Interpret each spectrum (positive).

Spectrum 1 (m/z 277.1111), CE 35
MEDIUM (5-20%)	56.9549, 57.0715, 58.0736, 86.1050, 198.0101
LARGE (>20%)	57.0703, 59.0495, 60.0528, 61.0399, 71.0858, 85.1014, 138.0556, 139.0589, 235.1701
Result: [M+H-H2O]+ of C11H19NO8, probably N-Acetylmuramic Acid, CC(=O)NC1C(O)OC(CO)C(O)C1OC(C)C(=O)O. What was isolated is the M+1 isotope of that ion. Confidence 0.75. The spectrum may be mixed. Observed at 4.5 min.

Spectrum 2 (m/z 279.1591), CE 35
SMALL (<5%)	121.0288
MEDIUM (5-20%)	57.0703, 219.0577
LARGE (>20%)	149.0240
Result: Likely Dibutyl phthalate, CCCCOC(=O)c1ccccc1C(=O)OCCCC or a close isomer (C16H22O4, [M+H]+). Likely class: Benzene and substituted derivatives. Confidence 0.82. Observed at 4.5 min.
Chance of each structure for C16H22O4 [M+H]+: Dibutyl phthalate, CCCCOC(=O)c1ccccc1C(=O)OCCCC 0.82; Diisobutyl phthalate, CC(C)COC(=O)c1ccccc1C(=O)OCC(C)C 0.06; other 0.12
Peaks: m/z 57.0703 C4H9+; m/z 149.0240 C8H5O3+

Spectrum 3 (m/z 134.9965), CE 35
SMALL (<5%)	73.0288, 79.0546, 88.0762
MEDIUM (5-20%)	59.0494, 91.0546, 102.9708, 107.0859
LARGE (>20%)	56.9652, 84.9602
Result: Likely calcium adduct ion: CaC2H7O4+. Confidence 0.78. The spectrum may be mixed. Observed at 4.5 min.

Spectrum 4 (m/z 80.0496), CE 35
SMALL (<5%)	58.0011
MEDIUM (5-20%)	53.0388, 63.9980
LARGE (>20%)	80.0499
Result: Ion formula probably C5H6N+. Observed at 4.5 min.

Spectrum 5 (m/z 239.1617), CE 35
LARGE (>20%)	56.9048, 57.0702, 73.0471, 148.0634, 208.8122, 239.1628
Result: Likely siloxane background ion. A better scan would help confirm this. Confidence 0.93. The spectrum may be mixed. Observed at 4.5 min.

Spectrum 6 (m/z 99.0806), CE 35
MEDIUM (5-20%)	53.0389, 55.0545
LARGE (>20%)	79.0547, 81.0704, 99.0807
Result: C6H11O+; most likely C6H10O as [M+H]+. No structure assigned. Confidence 0.78. Observed at 4.5 min.
Chance of each structure for C6H10O [M+H]+: Cyclohexanone, O=C1CCCCC1 0.21; 3-methylcyclopentanone, CC1CCC(=O)C1 0.08; 4-hexen-3-one, CC=CC(=O)CC 0.07; other 0.64
Peaks: m/z 53.0389 C4H5+ (loss of C2H6O); m/z 55.0545 C4H7+ (loss of C2H4O); m/z 81.0704 C6H9+ (loss of H2O); m/z 99.0807 C6H11O+ precursor

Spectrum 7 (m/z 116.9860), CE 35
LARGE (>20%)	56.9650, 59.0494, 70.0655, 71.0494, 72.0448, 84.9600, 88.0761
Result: Likely inorganic or metal-containing ion. A better scan would help confirm this. Confidence 0.78. Observed at 4.5 min.

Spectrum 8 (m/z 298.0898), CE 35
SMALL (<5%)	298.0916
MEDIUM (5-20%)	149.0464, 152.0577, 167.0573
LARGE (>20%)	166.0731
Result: Composition C11H17NNaO7+; not identified further. A better scan would help confirm this. Much of the strong signal is not assigned to this ion. The spectrum may be mixed. Observed at 4.5 min.

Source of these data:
Organism or sample type: Vibrio cholerae
Instrument: Thermo Fusion Orbitrap
Study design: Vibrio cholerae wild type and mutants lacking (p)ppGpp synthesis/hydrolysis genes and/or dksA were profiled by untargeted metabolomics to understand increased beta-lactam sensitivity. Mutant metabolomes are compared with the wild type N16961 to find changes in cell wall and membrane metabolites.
Method: rp pos
Strain: N16961 background
Material: bacterial cells
Dataset: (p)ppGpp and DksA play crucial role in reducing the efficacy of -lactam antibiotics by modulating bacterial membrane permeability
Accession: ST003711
